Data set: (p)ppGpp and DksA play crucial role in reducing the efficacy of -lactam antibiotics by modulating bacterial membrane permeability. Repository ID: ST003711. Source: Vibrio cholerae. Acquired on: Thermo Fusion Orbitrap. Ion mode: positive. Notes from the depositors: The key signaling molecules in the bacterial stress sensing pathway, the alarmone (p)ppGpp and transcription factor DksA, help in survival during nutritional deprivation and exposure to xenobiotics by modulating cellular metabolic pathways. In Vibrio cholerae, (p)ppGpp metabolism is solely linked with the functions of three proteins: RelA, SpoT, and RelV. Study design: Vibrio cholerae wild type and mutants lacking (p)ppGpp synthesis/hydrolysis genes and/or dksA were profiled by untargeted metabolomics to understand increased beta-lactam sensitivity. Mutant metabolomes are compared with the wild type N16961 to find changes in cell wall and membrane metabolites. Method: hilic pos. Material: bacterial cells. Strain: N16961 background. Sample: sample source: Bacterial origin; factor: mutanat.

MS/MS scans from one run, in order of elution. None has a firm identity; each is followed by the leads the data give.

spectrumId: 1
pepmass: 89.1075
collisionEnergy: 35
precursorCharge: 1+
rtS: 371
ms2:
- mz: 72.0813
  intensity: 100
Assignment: [M+H]+ of C4H12N2, probably Putrescine, NCCCCN. Class: Organonitrogen compounds. A better scan would help confirm this.
Assigned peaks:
  72.0813: C4H10N+ loss of NH3
Candidates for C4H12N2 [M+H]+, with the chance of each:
  0.89 Putrescine, NCCCCN
  0.11 none of these

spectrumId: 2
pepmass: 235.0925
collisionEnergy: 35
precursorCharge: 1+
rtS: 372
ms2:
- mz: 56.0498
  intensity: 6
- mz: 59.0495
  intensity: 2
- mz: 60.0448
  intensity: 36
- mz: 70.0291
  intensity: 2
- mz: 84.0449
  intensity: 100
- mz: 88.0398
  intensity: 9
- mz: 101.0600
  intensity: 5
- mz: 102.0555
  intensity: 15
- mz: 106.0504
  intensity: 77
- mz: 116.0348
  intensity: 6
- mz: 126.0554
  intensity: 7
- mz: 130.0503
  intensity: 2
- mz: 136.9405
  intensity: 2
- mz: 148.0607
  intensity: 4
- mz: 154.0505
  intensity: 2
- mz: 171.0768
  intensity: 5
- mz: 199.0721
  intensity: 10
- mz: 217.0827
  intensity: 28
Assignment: [M+H]+ of C8H14N2O6; a weak lead is H-glu-ser-oh, NC(CCC(=O)O)C(=O)NC(CO)C(=O)O or something close to it. Class: Carboxylic acids and derivatives.
Assigned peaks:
  56.0498: C3H6N+
  60.0448: C2H6NO+
  84.0449: C4H6NO+
  88.0398: C3H6NO2+
  101.0600: C5H9O2+
  102.0555: C4H8NO2+
  106.0504: C3H8NO3+
  116.0348: C4H6NO3+
  126.0554: C6H8NO2+
  148.0607: C5H10NO4+ loss of C3H5NO2
  171.0768: C7H11N2O3+ loss of CH2O2 + H2O
  199.0721: C8H11N2O4+ loss of 2 H2O
  217.0827: C8H13N2O5+ loss of H2O
Candidates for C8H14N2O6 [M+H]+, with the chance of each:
  0.70 H-glu-ser-oh, NC(CCC(=O)O)C(=O)NC(CO)C(=O)O
  0.03 NC(CCC(=O)NC(CO)C(=O)O)C(=O)O
  0.27 none of these

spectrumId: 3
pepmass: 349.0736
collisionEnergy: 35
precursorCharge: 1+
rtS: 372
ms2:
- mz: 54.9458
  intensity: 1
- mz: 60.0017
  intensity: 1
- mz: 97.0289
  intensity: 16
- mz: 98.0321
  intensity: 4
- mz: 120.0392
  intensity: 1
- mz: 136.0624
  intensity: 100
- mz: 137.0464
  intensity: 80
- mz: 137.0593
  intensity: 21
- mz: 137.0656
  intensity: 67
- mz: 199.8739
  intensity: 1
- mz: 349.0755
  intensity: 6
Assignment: [M+H]+ of C10H14N5O7P; a weak lead is adenosine 5'-monophosphate, Nc1ncnc2c1ncn2C1OC(COP(=O)(O)O)C(O)C1O or something close to it. The selected precursor is its M+1 isotope peak.

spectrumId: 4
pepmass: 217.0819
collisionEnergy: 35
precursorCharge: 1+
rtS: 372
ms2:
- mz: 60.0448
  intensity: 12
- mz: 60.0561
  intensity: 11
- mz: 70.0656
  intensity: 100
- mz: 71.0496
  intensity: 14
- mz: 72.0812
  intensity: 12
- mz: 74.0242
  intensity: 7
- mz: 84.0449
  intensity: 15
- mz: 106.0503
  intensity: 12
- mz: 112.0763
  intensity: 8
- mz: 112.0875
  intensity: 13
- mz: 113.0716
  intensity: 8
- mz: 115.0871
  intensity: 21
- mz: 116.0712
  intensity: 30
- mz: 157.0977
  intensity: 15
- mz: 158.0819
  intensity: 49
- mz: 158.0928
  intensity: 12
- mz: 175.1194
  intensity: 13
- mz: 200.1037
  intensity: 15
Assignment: C8H13N2O5+; most likely C8H12N2O5 as [M+H]+. No structure assigned. Class: Carboxylic acids and derivatives. The spectrum may be mixed.
Assigned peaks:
  60.0448: C2H6NO+
  70.0656: C4H8N+
  71.0496: C4H7O+
  72.0812: C4H10N+
  74.0242: C2H4NO2+
  84.0449: C4H6NO+
  106.0503: C3H8NO3+
  112.0763: C6H10NO+
  113.0716: C5H9N2O+
  115.0871: C5H11N2O+
  116.0712: C5H10NO2+
  158.0819: C7H12NO3+ loss of CHNO2
Candidates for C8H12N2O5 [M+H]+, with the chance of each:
  0.34 O=C1CCC(C(=O)NC(CO)C(=O)O)N1
  0.66 none of these

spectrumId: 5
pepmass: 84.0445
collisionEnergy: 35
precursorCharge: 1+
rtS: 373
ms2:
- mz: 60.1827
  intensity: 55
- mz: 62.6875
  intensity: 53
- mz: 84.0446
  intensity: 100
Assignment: Ion formula C4H6NO+; adduct and structure open. This ion alone may not settle the call.

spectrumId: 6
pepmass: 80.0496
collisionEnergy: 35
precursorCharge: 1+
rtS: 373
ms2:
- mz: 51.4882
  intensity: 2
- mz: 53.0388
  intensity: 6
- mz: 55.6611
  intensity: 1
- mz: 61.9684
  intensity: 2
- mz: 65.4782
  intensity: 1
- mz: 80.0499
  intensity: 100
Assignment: Ion formula C5H6N+; adduct and structure open. A better scan would help confirm this.
Assigned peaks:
  53.0388: C4H5+ loss of HCN
  80.0499: C5H6N+ (precursor)

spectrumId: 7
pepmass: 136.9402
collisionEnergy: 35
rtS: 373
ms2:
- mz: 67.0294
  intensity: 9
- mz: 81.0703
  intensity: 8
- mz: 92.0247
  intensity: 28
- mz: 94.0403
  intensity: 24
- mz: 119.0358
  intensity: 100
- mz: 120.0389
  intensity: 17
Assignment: Unknown.

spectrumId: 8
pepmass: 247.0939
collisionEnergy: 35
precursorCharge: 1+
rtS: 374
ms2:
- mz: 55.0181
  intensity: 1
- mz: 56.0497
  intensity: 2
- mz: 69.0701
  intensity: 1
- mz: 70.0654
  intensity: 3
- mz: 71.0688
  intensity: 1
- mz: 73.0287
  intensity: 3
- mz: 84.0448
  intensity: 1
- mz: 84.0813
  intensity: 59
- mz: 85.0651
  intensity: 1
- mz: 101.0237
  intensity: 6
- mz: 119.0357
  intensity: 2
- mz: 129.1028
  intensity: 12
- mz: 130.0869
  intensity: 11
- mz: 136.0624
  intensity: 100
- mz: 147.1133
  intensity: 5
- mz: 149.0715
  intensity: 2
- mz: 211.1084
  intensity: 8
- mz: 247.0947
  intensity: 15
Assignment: Ion formula C10H11N6O2+; adduct and structure open. A better scan would help confirm this.
Assigned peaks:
  136.0624: C5H6N5+
  247.0947: C10H11N6O2+ (precursor)
Candidates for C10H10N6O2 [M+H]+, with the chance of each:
  0.08 Nc1ncnc2c1ncn2C1CCC(=O)NC1=O (in silico)
  0.04 O=C1CCC(C(=O)Nc2ncnc3nc[nH]c23)N1 (in silico)
  0.88 none of these

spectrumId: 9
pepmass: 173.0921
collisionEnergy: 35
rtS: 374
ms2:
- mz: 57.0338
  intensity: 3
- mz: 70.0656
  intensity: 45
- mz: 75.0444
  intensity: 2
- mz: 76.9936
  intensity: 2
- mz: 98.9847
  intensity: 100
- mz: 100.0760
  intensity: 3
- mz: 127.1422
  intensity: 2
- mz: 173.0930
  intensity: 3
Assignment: Best ion formula, uncertain: C7H13N2O3+. Much of the strong signal is not assigned to this ion. The spectrum may be mixed.

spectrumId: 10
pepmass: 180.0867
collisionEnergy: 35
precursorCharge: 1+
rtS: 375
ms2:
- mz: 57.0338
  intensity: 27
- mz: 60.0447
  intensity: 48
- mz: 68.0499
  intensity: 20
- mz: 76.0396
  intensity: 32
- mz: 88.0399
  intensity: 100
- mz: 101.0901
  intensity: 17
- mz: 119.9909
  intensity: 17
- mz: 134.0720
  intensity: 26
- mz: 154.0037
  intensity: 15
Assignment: [M+H]+ of C6H13NO5, probably Tricine, O=C(O)CNC(CO)(CO)CO. Class: Carboxylic acids and derivatives.
Assigned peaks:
  57.0338: C3H5O+
  60.0447: C2H6NO+
  68.0499: C4H6N+
  76.0396: C2H6NO2+
  88.0399: C3H6NO2+ loss of C3H8O3
Candidates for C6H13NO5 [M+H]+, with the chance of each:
  0.72 Tricine, O=C(O)CNC(CO)(CO)CO
  0.05 2-amino-3-(2,3-dihydroxypropoxy)propanoic acid, NC(COCC(O)CO)C(=O)O
  0.23 none of these

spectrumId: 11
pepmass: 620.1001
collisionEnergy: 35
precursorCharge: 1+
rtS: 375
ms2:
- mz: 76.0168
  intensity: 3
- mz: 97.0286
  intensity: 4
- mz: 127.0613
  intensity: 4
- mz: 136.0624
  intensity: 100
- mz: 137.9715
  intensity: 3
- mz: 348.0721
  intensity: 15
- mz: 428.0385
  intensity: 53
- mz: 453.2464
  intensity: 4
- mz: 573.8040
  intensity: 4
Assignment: Likely ADP-glycero-manno-heptose, Nc1ncnc2c1ncn2C1OC(COP(=O)(O)OP(=O)(O)OC2OC(C(O)CO)C(O)C(O)C2O)C(O)C1O or a close isomer (C17H27N5O16P2, [M+H]+).
Assigned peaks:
  136.0624: C5H6N5+
Candidates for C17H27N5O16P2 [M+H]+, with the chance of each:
  0.79 ADP-glycero-manno-heptose, Nc1ncnc2c1ncn2C1OC(COP(=O)(O)OP(=O)(O)OC2OC(C(O)CO)C(O)C(O)C2O)C(O)C1O
  0.21 none of these

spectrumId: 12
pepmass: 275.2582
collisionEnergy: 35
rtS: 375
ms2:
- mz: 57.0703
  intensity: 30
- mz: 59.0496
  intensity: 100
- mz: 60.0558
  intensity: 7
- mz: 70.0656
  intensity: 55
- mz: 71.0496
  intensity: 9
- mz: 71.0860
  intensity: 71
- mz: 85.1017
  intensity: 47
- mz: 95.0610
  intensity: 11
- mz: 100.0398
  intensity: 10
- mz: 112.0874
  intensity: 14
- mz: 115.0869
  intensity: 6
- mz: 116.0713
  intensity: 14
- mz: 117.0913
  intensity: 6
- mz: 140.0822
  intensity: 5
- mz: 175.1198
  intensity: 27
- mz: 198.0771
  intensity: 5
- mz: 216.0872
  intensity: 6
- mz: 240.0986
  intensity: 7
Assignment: Unassigned.

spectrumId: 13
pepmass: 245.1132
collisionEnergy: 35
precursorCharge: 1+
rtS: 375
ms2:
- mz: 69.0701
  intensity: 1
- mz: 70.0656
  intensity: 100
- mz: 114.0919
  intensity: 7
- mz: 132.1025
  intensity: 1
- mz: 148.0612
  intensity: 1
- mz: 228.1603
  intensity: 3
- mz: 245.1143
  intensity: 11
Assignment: [M+H]+ of C10H16N2O5; a weak lead is Prolylglutamic acid, O=C(O)CCC(NC(=O)C1CCCN1)C(=O)O or something close to it. Class: Carboxylic acids and derivatives. A better scan would help confirm this.
Assigned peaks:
  70.0656: C4H8N+
  114.0919: C6H12NO+
  245.1143: C10H17N2O5+ (precursor)
Candidates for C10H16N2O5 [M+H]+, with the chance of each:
  0.68 Prolylglutamic acid, O=C(O)CCC(NC(=O)C1CCCN1)C(=O)O
  0.32 none of these

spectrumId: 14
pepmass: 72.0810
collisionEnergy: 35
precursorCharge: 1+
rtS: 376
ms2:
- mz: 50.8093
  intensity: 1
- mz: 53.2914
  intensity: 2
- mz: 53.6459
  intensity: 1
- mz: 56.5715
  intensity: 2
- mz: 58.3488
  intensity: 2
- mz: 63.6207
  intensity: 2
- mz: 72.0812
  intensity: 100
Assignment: Ion formula C4H10N+; adduct and structure open. May be an in-source fragment.

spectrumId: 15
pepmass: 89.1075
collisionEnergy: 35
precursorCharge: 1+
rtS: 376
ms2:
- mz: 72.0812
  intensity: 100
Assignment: C4H13N2+; most likely C4H12N2 as [M+H]+. No structure assigned. Class: Organonitrogen compounds. A better scan would help confirm this.
Assigned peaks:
  72.0812: C4H10N+ loss of NH3
Candidates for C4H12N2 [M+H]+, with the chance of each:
  0.30 Putrescine, NCCCCN
  0.05 1,1-Dimethylethylenediamine, CN(C)CCN
  0.04 N-Ethylethylenediamine, CCNCCN
  0.61 none of these

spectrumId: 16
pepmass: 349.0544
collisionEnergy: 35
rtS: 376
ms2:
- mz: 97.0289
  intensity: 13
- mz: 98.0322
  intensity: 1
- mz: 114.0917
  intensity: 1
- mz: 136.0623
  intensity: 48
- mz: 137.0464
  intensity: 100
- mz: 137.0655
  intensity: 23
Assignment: Tentatively Inosine-5'-monophosphate, O=c1nc[nH]c2c1ncn2C1OC(COP(=O)(O)O)C(O)C1O (C10H13N4O8P, [M+H]+).
Assigned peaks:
  97.0289: C5H5O2+
  137.0464: C5H5N4O+
Candidates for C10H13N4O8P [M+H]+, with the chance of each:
  0.67 Inosine-5'-monophosphate, O=c1nc[nH]c2c1ncn2C1OC(COP(=O)(O)O)C(O)C1O
  0.33 none of these

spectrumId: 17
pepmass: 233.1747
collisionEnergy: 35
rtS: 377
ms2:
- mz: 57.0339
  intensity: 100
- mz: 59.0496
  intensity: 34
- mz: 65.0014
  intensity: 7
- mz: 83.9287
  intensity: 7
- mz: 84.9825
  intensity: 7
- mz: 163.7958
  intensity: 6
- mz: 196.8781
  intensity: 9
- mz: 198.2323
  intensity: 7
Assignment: Ion formula C12H25O4+; adduct and structure open. A better scan would help confirm this.
Assigned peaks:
  57.0339: C3H5O+
  59.0496: C3H7O+

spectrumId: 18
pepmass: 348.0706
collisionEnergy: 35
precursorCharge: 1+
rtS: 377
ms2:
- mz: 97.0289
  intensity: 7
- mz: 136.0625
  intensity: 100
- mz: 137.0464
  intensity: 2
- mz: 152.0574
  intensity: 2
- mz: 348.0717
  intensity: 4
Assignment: [M+H]+ of C10H14N5O7P, probably adenosine 5'-monophosphate, Nc1ncnc2c1ncn2C1OC(COP(=O)(O)O)C(O)C1O. Class: Purine nucleotides.
Assigned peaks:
  97.0289: C5H5O2+
  136.0625: C5H6N5+ protonated adenine
  348.0717: C10H15N5O7P+ (precursor)
Candidates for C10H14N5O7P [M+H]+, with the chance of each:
  0.81 adenosine 5'-monophosphate, Nc1ncnc2c1ncn2C1OC(COP(=O)(O)O)C(O)C1O
  0.03 3'-AMP, Nc1ncnc2c1ncn2C1OC(CO)C(OP(=O)(O)O)C1O
  0.16 none of these

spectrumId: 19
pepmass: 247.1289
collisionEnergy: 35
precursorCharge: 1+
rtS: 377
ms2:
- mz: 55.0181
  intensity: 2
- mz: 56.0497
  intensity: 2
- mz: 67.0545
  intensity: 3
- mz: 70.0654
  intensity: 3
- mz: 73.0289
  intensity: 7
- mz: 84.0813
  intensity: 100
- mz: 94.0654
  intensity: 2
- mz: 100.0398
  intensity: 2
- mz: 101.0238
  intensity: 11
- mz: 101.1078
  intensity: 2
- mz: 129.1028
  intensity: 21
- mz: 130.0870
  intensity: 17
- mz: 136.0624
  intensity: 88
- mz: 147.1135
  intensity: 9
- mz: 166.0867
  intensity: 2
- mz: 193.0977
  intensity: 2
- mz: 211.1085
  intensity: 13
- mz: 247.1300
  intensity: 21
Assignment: Tentatively 6-amino-2-(3-carboxypropanoylamino)hexanoic acid, NCCCCC(NC(=O)CCC(=O)O)C(=O)O (C10H18N2O5, [M+H]+).
Assigned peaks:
  73.0289: C3H5O2+
  84.0813: C5H10N+
  101.0238: C4H5O3+
  129.1028: C6H13N2O+
  130.0870: C6H12NO2+
  147.1135: C6H15N2O2+
  211.1085: C10H15N2O3+ loss of 2 H2O
  247.1300: C10H19N2O5+ (precursor)
Candidates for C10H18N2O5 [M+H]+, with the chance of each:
  0.68 6-amino-2-(3-carboxypropanoylamino)hexanoic acid, NCCCCC(NC(=O)CCC(=O)O)C(=O)O
  0.32 none of these

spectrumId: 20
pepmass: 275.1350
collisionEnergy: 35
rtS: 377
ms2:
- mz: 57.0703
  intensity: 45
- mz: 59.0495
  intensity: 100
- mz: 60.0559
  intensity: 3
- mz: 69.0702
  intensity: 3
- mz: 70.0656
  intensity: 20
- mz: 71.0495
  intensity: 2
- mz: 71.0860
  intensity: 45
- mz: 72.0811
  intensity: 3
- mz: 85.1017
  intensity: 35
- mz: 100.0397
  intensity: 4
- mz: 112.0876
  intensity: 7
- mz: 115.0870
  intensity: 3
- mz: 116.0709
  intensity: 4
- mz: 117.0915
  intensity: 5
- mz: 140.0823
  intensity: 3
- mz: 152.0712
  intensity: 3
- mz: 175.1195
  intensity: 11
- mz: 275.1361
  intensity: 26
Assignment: C10H19N4O5+; most likely C10H18N4O5 as [M+H]+. No structure assigned. A better scan would help confirm this. The spectrum may be mixed.
Assigned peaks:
  57.0703: C4H9+
  59.0495: C3H7O+
  70.0656: C4H8N+
  71.0860: C5H11+
  85.1017: C6H13+
  112.0876: C5H10N3+
  116.0709: C5H10NO2+
  117.0915: C6H13O2+
  175.1195: C6H15N4O2+
  275.1361: C10H19N4O5+ (precursor)

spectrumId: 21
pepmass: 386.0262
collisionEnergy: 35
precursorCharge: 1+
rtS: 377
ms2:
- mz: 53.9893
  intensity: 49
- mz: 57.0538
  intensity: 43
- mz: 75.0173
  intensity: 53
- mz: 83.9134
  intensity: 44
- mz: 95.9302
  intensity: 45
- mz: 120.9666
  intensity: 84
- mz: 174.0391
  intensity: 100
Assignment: Ion formula C10H14KN5O7P+; adduct and structure open. This ion alone may not settle the call.

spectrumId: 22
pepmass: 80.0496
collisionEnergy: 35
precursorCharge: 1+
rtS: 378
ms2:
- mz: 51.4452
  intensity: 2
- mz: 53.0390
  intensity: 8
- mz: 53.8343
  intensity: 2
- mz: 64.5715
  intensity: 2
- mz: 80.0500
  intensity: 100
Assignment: Ion formula C5H6N+; adduct and structure open. A better scan would help confirm this.
Assigned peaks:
  53.0390: C4H5+ loss of HCN
  80.0500: C5H6N+ (precursor)

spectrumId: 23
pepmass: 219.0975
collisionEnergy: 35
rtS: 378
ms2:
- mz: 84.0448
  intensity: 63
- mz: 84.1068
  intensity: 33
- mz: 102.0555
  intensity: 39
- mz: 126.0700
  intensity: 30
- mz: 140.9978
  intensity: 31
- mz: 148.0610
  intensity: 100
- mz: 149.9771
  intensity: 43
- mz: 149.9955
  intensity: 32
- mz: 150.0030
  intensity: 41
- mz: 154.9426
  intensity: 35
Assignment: C8H15N2O5+; most likely C8H14N2O5 as [M+H]+. No structure assigned. Much of the strong signal is not assigned to this ion.

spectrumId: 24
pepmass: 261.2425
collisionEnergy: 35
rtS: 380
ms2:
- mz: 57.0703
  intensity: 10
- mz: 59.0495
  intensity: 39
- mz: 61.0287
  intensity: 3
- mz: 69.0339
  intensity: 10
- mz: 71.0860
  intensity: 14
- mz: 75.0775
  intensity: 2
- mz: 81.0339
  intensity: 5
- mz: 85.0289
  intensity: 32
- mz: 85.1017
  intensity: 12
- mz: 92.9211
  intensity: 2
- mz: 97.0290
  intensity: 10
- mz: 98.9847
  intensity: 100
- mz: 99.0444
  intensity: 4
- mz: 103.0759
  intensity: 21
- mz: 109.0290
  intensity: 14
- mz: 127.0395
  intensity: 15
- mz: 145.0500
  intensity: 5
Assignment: Ion formula C15H33O3+; adduct and structure open.

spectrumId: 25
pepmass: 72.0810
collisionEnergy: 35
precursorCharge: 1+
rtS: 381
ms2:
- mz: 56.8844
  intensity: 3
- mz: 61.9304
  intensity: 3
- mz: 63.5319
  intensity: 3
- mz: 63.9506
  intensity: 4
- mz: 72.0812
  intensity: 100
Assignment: Best ion formula, uncertain: C4H10N+. This ion alone may not settle the call.
